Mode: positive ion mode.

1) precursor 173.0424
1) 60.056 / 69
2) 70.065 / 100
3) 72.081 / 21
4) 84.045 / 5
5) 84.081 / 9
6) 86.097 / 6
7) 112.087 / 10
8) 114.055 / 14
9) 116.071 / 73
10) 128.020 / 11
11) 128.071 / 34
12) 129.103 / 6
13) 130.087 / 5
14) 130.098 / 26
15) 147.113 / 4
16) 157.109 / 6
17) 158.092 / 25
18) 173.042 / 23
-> No confident match or formula. tR 0.3 min.

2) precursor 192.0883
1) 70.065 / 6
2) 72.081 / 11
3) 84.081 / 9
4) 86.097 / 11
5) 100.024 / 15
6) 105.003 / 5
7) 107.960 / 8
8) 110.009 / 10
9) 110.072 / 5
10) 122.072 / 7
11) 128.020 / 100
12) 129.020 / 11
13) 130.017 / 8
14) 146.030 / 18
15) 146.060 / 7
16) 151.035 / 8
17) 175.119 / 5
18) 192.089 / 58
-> Tentative composition C8H10N5O+. This spectrum alone may not be enough to confirm it. Much of the strong signal is not assigned to this ion. tR 0.4 min.

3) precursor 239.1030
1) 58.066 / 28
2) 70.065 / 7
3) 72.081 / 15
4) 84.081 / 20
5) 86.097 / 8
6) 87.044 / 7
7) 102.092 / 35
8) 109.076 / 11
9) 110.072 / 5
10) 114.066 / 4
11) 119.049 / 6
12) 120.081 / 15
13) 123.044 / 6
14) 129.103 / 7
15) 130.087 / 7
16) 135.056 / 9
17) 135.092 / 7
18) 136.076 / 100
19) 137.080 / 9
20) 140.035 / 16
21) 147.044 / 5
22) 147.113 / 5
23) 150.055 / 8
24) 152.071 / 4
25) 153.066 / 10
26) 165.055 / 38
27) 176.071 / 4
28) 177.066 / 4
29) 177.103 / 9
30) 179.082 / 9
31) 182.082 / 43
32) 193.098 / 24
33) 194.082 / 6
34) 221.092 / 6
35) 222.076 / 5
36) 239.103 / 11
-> [M+H]+ of C11H14N2O4; probably Gly-Tyr, NCC(=O)NC(Cc1ccc(O)cc1)C(=O)O or a near isomer. Class: Carboxylic acids and derivatives. (p = 0.77). tR 0.5 min.
Peak formulas, by exact mass: 239.103 C11H15N2O4+ (precursor) | 222.076 C11H12NO4+ | 221.092 C11H13N2O3+ | 194.082 C10H12NO3+ | 193.098 C10H13N2O2+ | 182.082 C9H12NO3+ | 179.082 C9H11N2O2+ | 177.103 C10H13N2O+ | 177.066 C9H9N2O2+ | 176.071 C10H10NO2+ | 165.055 C9H9O3+ | 153.066 C7H9N2O2+ | 152.071 C8H10NO2+ | 150.055 C8H8NO2+ | 147.044 C9H7O2+ | 140.035 C6H6NO3+ | 136.076 C8H10NO+ | 135.092 C8H11N2+ | 135.056 C7H7N2O+ | 130.087 C6H12NO2+ | 123.044 C7H7O2+ | 120.081 C8H10N+ | 119.049 C8H7O+ | 109.076 C6H9N2+ | 102.092 C5H12NO+ | 87.044 C4H7O2+ | 86.097 C5H12N+ | 84.081 C5H10N+ | 72.081 C4H10N+ | 70.065 C4H8N+ | 58.066 C3H8N+
Ranked candidates for C11H14N2O4 [M+H]+: Gly-Tyr, NCC(=O)NC(Cc1ccc(O)cc1)C(=O)O: 0.77 | something else: 0.23

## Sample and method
Sample origin: Mus musculus
Acquired on: Q-Exactive
Study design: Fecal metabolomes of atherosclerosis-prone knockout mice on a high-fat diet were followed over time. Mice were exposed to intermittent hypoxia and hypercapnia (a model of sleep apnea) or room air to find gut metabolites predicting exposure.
This injection: material: feces
Title: assorted dataset
Accession: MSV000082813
